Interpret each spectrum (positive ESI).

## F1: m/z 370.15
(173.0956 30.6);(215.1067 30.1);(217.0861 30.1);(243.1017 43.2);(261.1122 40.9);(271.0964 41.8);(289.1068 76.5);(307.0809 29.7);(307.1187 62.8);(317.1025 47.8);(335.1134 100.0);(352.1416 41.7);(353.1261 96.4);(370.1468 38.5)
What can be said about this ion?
No confident formula. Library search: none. tR 3.1 min.

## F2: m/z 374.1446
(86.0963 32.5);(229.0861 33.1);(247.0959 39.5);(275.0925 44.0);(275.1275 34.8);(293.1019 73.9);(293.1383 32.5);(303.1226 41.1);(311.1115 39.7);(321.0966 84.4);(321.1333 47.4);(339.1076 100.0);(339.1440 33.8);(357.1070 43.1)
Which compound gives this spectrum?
Fragments with one fitting formula: 86.0963 C5H12N+. Often a marker: 86.0963 (leucine or isoleucine immonium); isomers are possible. No confident formula. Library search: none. tR 3.1 min.

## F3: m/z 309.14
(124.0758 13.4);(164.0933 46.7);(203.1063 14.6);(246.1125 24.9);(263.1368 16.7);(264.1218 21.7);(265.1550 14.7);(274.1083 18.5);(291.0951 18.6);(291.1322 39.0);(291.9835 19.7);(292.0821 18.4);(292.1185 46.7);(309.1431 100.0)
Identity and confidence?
Fragments with one fitting formula: 124.0758 C7H10NO+. No confident formula. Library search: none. tR 3.1 min.

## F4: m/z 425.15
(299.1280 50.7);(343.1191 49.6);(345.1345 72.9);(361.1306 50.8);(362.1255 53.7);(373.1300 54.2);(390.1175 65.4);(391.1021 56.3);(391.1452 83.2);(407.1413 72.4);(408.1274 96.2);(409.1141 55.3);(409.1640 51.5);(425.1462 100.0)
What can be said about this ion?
Likely metal adduct ion. tR 3.1 min.

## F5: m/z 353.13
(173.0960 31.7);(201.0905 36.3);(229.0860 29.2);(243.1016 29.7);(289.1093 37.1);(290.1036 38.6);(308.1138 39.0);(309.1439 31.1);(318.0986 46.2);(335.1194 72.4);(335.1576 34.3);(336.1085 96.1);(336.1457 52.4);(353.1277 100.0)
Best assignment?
No confident formula. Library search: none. tR 3.1 min.

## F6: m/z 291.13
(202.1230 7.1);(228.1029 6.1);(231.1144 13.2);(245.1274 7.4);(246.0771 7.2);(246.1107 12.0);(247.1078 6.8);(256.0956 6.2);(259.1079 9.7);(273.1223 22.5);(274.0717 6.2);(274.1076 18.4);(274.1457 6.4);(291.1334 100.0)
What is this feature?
No confident formula. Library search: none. tR 3.1 min.

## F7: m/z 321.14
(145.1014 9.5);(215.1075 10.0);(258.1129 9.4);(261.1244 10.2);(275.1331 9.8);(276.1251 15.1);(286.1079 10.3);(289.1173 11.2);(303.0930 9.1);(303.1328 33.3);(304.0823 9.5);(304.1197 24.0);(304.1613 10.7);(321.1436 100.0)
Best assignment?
No confident formula. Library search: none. tR 3.1 min.

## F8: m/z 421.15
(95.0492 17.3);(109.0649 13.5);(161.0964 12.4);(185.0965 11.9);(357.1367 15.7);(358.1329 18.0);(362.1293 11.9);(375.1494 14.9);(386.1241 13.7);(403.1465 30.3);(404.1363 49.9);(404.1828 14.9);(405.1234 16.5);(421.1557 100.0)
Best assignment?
Fragments with one fitting formula: 109.0649 C7H9O+, 95.0492 C6H7O+. No confident formula. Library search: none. tR 3.1 min.

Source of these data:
Source given for the study: environmental samples
Mass spectrometer: Q Exactive
Preparation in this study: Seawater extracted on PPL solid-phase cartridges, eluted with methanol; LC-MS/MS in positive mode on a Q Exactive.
Material: seawater dissolved organic matter
Method: positive mode
Extract: PPL solid-phase extraction
Study: Marine DOM Hawaii K-Bay Survey
Accession: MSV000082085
